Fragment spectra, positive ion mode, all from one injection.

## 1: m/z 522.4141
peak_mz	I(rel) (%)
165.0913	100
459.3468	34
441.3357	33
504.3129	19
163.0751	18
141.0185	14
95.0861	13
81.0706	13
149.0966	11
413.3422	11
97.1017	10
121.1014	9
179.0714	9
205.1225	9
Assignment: C31H56NO5+; most likely C31H52O5 as [M+NH4]+. No structure assigned. Observed at 629 s.
Peak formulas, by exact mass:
  459.3468 C29H47O4+ (loss of C2H9NO)
  413.3422 C28H45O2+
  205.1225 C13H17O2+
  179.0714 C10H11O3+
  165.0913 C10H13O2+
  163.0751 C10H11O2+
  149.0966 C10H13O+
  141.0185 C6H5O4+
  121.1014 C9H13+
  97.1017 C7H13+
  95.0861 C7H11+
  81.0706 C6H9+

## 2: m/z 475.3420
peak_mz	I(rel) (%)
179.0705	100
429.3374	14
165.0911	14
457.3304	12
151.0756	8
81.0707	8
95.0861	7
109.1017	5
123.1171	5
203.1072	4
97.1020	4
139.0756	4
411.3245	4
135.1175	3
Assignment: Ion formula C29H47O5+; adduct and structure open. This scan alone may not settle the call. Observed at 629 s.
Peak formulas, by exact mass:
  429.3374 C28H45O3+ (loss of CH2O2)
  203.1072 C13H15O2+
  179.0705 C10H11O3+
  165.0911 C10H13O2+
  151.0756 C9H11O2+
  139.0756 C8H11O2+
  123.1171 C9H15+
  109.1017 C8H13+
  97.1020 C7H13+
  95.0861 C7H11+
  81.0707 C6H9+

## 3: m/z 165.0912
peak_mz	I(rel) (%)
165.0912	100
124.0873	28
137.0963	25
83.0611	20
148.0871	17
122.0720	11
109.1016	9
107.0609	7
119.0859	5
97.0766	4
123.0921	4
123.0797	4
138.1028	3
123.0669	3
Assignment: Ion formula C10H13O2+; adduct and structure open. This scan alone may not settle the call. Observed at 632 s.

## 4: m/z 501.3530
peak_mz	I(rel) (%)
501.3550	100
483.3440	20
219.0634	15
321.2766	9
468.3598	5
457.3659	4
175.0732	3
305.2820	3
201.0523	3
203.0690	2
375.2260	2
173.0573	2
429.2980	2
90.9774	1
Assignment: C29H50NaO5+; most likely C29H50O5 as [M+Na]+. No structure assigned. Likely class: Prenol lipids. Observed at 633 s.
Peak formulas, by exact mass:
  501.3550 precursor
  457.3659 C28H50NaO3+ (loss of CO2)
  429.2980 C25H42NaO4+ (loss of C4H8O)
  321.2766 C19H38NaO2+
  305.2820 C19H38NaO+
  219.0634 C10H12NaO4+
  203.0690 C10H12NaO3+
  201.0523 C10H10NaO3+
  175.0732 C9H12NaO2+
  173.0573 C9H10NaO2+
Ranked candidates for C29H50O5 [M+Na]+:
  CC1=C(C)C2(OO)OC(C)(CCCC(C)CCCC(C)CCCC(C)C)CCC23OC3(C)C1=O: 11%
  CC1=C2CCC(C)(CCCC(C)CCCC(C)CCCC(C)C)OC2(OO)C2(C)OC2(C)C1=O: 6%
  not listed: 83%

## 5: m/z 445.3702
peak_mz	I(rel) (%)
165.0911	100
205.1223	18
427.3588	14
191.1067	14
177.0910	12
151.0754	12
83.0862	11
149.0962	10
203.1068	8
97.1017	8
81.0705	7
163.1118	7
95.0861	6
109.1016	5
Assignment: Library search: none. Ranked ion formulas (unconfirmed): C26H53O3S+ (score 0.12, explains 94%). Fragments with one fitting formula: 149.0962 C10H13O+, 97.1017 C7H13+, 95.0861 C7H11+, 83.0862 C6H11+, 81.0705 C6H9+. Observed at 635 s.

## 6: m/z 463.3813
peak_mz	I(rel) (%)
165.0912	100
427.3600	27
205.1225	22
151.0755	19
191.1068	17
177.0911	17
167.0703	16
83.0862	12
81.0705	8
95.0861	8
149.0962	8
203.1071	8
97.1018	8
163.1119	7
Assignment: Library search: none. Formula: undetermined. Fragments with one fitting formula: 163.1119 C11H15O+, 149.0962 C10H13O+, 97.1018 C7H13+, 95.0861 C7H11+, 83.0862 C6H11+, 81.0705 C6H9+. Observed at 635 s.

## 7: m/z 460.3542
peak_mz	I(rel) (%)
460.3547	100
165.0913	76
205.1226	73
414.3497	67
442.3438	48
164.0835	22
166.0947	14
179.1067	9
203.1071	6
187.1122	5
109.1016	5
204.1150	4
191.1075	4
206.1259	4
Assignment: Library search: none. Ranked ion formulas (unconfirmed): C27H46N3O3+ (score 0.84, explains 92%); C25H51NO4P+ (score 0.15, explains 82%). Top candidate: [M+H]+ of C27H45N3O3. If C27H46N3O3+: assigned ions: 442.3438 C27H44N3O2+, 414.3497 C26H44N3O+, 205.1226 C13H17O2+, 203.1071 C13H15O2+, 191.1075 C12H15O2+, 187.1122 C13H15O+, 179.1067 C11H15O2+, 165.0913 C10H13O2+, 109.1016 C8H13+. Mass differences fit H2O to 442.3438, CH2O2 to 414.3497. Observed at 637 s.

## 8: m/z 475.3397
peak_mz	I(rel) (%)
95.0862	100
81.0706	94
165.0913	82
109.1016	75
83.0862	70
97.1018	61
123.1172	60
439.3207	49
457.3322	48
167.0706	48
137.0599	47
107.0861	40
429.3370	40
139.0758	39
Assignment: Best ion formula, uncertain: C29H47O5+. Observed at 642 s.
Peak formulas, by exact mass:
  457.3322 C29H45O4+ (loss of H2O)
  439.3207 C29H43O3+ (loss of 2 H2O)
  429.3370 C28H45O3+ (loss of CH2O2)
  167.0706 C9H11O3+
  165.0913 C10H13O2+
  139.0758 C8H11O2+
  137.0599 C8H9O2+
  123.1172 C9H15+
  109.1016 C8H13+
  107.0861 C8H11+
  97.1018 C7H13+
  95.0862 C7H11+
  83.0862 C6H11+
  81.0706 C6H9+

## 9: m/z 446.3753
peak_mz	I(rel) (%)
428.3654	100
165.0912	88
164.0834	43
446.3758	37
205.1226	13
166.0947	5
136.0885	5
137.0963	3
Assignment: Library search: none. Ranked ion formulas (unconfirmed): C27H48N3O2+ (score 0.85, explains 95%). Top candidate: [M+H]+ of C27H47N3O2. If C27H48N3O2+: main product ions: 428.3654 C27H46N3O+, 205.1226 C13H17O2+, 165.0912 C10H13O2+. Mass differences fit H2O to 428.3654. Observed at 659 s.

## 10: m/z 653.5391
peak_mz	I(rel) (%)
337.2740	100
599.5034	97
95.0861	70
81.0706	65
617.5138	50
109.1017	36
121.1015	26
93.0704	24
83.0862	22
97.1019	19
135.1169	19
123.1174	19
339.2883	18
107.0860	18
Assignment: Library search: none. Formula: undetermined. Fragments with one fitting formula: 135.1169 C10H15+, 123.1174 C9H15+, 121.1015 C9H13+, 109.1017 C8H13+, 107.0860 C8H11+, 97.1019 C7H13+, 95.0861 C7H11+, 93.0704 C7H9+, 83.0862 C6H11+, 81.0706 C6H9+. Observed at 659 s.

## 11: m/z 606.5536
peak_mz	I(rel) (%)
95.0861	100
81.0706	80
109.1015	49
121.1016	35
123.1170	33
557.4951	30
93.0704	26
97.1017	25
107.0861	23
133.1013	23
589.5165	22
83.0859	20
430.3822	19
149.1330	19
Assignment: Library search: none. Formula: undetermined. Fragments with one fitting formula: 149.1330 C11H17+, 133.1013 C10H13+, 123.1170 C9H15+, 121.1016 C9H13+, 109.1015 C8H13+, 107.0861 C8H11+, 97.1017 C7H13+, 95.0861 C7H11+, 93.0704 C7H9+, 83.0859 C6H11+, 81.0706 C6H9+. Observed at 661 s.

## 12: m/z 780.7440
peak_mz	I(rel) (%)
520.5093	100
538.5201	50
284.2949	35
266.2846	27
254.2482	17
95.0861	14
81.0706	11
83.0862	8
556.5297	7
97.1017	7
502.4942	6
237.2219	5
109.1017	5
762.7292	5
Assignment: Tentatively CCCCCCCCCCCCCCCC(O)C(CO)NC(=O)CC(CCCCCCCCCCCCC)OC(=O)CCCCCCCCCCCCCC or a related isomer (C49H97NO5, [M+H]+). Likely class: Fatty Acyls. Observed at 664 s.
Peak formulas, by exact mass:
  556.5297 C34H70NO4+
  538.5201 C34H68NO3+
  520.5093 C34H66NO2+
  284.2949 C18H38NO+
  266.2846 C18H36N+
  254.2482 C16H32NO+
  237.2219 C16H29O+
  109.1017 C8H13+
  97.1017 C7H13+
  95.0861 C7H11+
  83.0862 C6H11+
  81.0706 C6H9+
Ranked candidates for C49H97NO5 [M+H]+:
  CCCCCCCCCCCCCCCC(O)C(CO)NC(=O)CC(CCCCCCCCCCCCC)OC(=O)CCCCCCCCCCCCCC: 39%
  CCCCCCCCCCCCCCCC(O)C(CO)NC(=O)CCCCCCCCCCCCCCCOC(=O)CCCCCCCCCCCCCC: 5%
  not listed: 56%

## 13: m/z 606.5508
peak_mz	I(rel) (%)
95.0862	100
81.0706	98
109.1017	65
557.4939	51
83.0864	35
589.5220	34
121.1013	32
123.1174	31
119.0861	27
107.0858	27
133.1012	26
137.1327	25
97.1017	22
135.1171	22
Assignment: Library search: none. Formula: undetermined. Fragments with one fitting formula: 137.1327 C10H17+, 135.1171 C10H15+, 133.1012 C10H13+, 123.1174 C9H15+, 121.1013 C9H13+, 119.0861 C9H11+, 109.1017 C8H13+, 107.0858 C8H11+, 97.1017 C7H13+, 95.0862 C7H11+, 83.0864 C6H11+, 81.0706 C6H9+. Observed at 664 s.

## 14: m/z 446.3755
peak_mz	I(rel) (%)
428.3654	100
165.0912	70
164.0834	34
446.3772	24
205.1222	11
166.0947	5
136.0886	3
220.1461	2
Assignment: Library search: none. Ranked ion formulas (unconfirmed): C27H48N3O2+ (score 0.76, explains 92%). Top candidate: [M+H]+ of C27H47N3O2. If C27H48N3O2+: main product ions: 428.3654 C27H46N3O+, 205.1222 C13H17O2+, 165.0912 C10H13O2+. Mass differences fit H2O to 428.3654. Observed at 665 s.

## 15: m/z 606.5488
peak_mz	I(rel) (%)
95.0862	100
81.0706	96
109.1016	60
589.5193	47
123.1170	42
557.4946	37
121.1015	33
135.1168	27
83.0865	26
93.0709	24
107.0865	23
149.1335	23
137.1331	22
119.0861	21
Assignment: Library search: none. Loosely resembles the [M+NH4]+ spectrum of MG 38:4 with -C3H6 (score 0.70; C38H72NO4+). Formula: undetermined. Fragments with one fitting formula: 149.1335 C11H17+, 137.1331 C10H17+, 135.1168 C10H15+, 123.1170 C9H15+, 121.1015 C9H13+, 119.0861 C9H11+, 109.1016 C8H13+, 95.0862 C7H11+, 81.0706 C6H9+. Observed at 666 s.

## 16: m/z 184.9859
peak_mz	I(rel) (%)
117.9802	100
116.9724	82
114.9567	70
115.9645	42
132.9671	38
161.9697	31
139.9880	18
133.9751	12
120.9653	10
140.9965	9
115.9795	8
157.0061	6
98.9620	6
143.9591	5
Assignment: Likely inorganic or metal-containing ion. Observed at 667 s.

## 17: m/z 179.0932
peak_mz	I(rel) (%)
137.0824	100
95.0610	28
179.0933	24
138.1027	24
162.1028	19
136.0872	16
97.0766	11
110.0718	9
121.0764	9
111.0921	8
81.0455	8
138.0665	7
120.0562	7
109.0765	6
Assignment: C8H11N4O+; most likely C8H10N4O as [M+H]+. No structure assigned. Observed at 667 s.
Peak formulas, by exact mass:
  179.0933 precursor
  138.0665 C6H8N3O+ (loss of C2H3N)
  137.0824 C6H9N4+ (loss of C2H2O)
  136.0872 C7H10N3+ (loss of HNCO)
  121.0764 C7H9N2+ (loss of CH2N2O)
  120.0562 C6H6N3+ (loss of C2H5NO)
  111.0921 C6H11N2+ (loss of C2N2O)
  110.0718 C5H8N3+ (loss of C3H3NO)
  109.0765 C6H9N2+ (loss of C2H2N2O)
  97.0766 C5H9N2+ (loss of C3H2N2O)
  95.0610 C5H7N2+ (loss of C3H4N2O)
  81.0455 C4H5N2+ (loss of C4H6N2O)

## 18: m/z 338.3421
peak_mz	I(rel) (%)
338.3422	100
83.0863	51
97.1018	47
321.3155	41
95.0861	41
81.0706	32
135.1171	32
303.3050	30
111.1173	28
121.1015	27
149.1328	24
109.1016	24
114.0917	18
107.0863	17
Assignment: C22H44NO+; most likely C22H43NO as [M+H]+. No structure assigned. Likely class: Fatty Acyls. Observed at 668 s.
Peak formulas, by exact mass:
  338.3422 precursor
  321.3155 C22H41O+ (loss of NH3)
  303.3050 C22H39+ (loss of H2O + NH3)
  149.1328 C11H17+
  135.1171 C10H15+
  121.1015 C9H13+
  114.0917 C6H12NO+
  111.1173 C8H15+
  109.1016 C8H13+
  107.0863 C8H11+
  97.1018 C7H13+
  95.0861 C7H11+
  83.0863 C6H11+
  81.0706 C6H9+

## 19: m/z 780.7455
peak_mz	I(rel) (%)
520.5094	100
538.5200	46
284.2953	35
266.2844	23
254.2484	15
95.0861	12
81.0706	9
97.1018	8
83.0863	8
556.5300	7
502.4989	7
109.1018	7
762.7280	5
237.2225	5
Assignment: Tentatively CCCCCCCCCCCCCCCC(O)C(CO)NC(=O)CC(CCCCCCCCCCCCC)OC(=O)CCCCCCCCCCCCCC or a related isomer (C49H97NO5, [M+H]+). Likely class: Fatty Acyls. Observed at 669 s.
Peak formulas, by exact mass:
  556.5300 C34H70NO4+
  538.5200 C34H68NO3+
  520.5094 C34H66NO2+
  284.2953 C18H38NO+
  266.2844 C18H36N+
  254.2484 C16H32NO+
  237.2225 C16H29O+
  109.1018 C8H13+
  97.1018 C7H13+
  95.0861 C7H11+
  83.0863 C6H11+
  81.0706 C6H9+
Ranked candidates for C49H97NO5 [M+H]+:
  CCCCCCCCCCCCCCCC(O)C(CO)NC(=O)CC(CCCCCCCCCCCCC)OC(=O)CCCCCCCCCCCCCC: 39%
  CCCCCCCCCCCCCCCC(O)C(CO)NC(=O)CCCCCCCCCCCCCCCOC(=O)CCCCCCCCCCCCCC: 5%
  not listed: 56%

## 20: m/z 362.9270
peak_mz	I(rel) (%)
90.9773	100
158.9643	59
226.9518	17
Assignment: Probably not a sample metabolite as such: salt cluster ion, C5H5O10Na6+. Observed at 670 s.

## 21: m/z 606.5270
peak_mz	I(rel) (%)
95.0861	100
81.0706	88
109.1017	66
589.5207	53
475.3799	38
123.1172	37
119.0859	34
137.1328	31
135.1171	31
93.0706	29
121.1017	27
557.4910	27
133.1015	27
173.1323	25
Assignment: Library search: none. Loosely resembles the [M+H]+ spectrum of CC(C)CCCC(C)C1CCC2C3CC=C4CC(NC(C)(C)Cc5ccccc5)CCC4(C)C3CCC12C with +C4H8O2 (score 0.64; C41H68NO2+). Ranked ion formulas (unconfirmed): C41H68NO2+ (score 0.30, explains 76%). Fragments with one fitting formula: 137.1328 C10H17+, 135.1171 C10H15+, 133.1015 C10H13+, 123.1172 C9H15+, 121.1017 C9H13+, 119.0859 C9H11+, 109.1017 C8H13+, 95.0861 C7H11+, 93.0706 C7H9+, 81.0706 C6H9+. Observed at 672 s.

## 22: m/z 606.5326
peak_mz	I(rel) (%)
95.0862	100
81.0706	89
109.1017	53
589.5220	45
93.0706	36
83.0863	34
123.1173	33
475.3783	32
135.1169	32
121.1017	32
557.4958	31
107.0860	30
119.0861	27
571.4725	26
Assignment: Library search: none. Formula: undetermined. Fragments with one fitting formula: 135.1169 C10H15+, 123.1173 C9H15+, 121.1017 C9H13+, 119.0861 C9H11+, 109.1017 C8H13+, 107.0860 C8H11+, 95.0862 C7H11+, 93.0706 C7H9+, 83.0863 C6H11+, 81.0706 C6H9+. Observed at 672 s.

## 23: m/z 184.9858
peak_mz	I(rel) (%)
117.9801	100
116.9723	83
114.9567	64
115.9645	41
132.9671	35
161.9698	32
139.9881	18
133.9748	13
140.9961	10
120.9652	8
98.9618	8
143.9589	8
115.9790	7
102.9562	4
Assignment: Likely inorganic or metal-containing ion. Observed at 673 s.

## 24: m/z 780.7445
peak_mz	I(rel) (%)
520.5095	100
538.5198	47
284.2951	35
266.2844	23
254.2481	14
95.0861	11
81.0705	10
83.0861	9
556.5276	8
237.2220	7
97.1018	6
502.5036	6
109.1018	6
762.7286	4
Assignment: Tentatively CCCCCCCCCCCCCCCC(O)C(CO)NC(=O)CC(CCCCCCCCCCCCC)OC(=O)CCCCCCCCCCCCCC or a related isomer (C49H97NO5, [M+H]+). Likely class: Fatty Acyls. Observed at 674 s.
Peak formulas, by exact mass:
  538.5198 C34H68NO3+
  520.5095 C34H66NO2+
  284.2951 C18H38NO+
  266.2844 C18H36N+
  254.2481 C16H32NO+
  237.2220 C16H29O+
  109.1018 C8H13+
  97.1018 C7H13+
  95.0861 C7H11+
  83.0861 C6H11+
  81.0705 C6H9+
Ranked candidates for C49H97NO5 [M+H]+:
  CCCCCCCCCCCCCCCC(O)C(CO)NC(=O)CC(CCCCCCCCCCCCC)OC(=O)CCCCCCCCCCCCCC: 39%
  CCCCCCCCCCCCCCCC(O)C(CO)NC(=O)CCCCCCCCCCCCCCCOC(=O)CCCCCCCCCCCCCC: 5%
  not listed: 56%

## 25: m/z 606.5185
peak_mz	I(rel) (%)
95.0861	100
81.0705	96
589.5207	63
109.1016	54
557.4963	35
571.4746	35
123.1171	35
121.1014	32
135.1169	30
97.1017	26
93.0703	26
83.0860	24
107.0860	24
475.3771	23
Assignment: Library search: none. Formula: undetermined. Fragments with one fitting formula: 135.1169 C10H15+, 123.1171 C9H15+, 121.1014 C9H13+, 109.1016 C8H13+, 107.0860 C8H11+, 97.1017 C7H13+, 95.0861 C7H11+, 93.0703 C7H9+, 83.0860 C6H11+, 81.0705 C6H9+. Observed at 676 s.

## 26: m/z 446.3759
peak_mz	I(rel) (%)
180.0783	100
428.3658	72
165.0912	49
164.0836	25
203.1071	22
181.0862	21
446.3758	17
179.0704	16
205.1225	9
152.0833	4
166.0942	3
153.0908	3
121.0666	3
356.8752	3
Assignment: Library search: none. Ranked ion formulas (unconfirmed): C25H53NO3P+ (score 0.19, explains 86%). Mass differences fit H2O to 428.3658. Observed at 677 s.

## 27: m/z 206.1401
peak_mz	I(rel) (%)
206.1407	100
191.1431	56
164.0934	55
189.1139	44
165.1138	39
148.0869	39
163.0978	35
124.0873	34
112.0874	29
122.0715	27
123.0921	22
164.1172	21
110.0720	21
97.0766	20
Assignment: Ion formula C10H16N5+; adduct and structure open. Observed at 677 s.
Peak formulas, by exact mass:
  206.1407 precursor
  189.1139 C10H13N4+ (loss of NH3)
  165.1138 C8H13N4+ (loss of C2H3N)
  164.0934 C7H10N5+ (loss of C3H6)
  163.0978 C8H11N4+ (loss of C2H5N)
  148.0869 C8H10N3+ (loss of C2H6N2)
  124.0873 C6H10N3+ (loss of C4H6N2)
  123.0921 C7H11N2+ (loss of C3H5N3)
  122.0715 C6H8N3+ (loss of C4H8N2)
  112.0874 C5H10N3+ (loss of C5H6N2)
  110.0720 C5H8N3+ (loss of C5H8N2)
  97.0766 C5H9N2+

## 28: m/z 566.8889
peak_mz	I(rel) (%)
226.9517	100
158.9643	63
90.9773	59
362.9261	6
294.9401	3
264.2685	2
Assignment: Likely inorganic or metal-containing ion. Observed at 677 s.

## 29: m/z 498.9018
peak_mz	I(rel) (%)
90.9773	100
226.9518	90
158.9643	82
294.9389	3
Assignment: Probably not a sample metabolite as such: salt cluster ion, C7H3O10F6Na6+. Observed at 678 s.

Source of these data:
Organism or sample type: Mus musculus
MS platform: Q Exactive
Time: day 82
Treatment: normal chow diet (control)
Extract: methanol-water (4:1)
Method: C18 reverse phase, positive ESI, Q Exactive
Health: healthy
Material: feces
Dataset: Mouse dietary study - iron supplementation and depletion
Tags: Dietary study, iron, metals
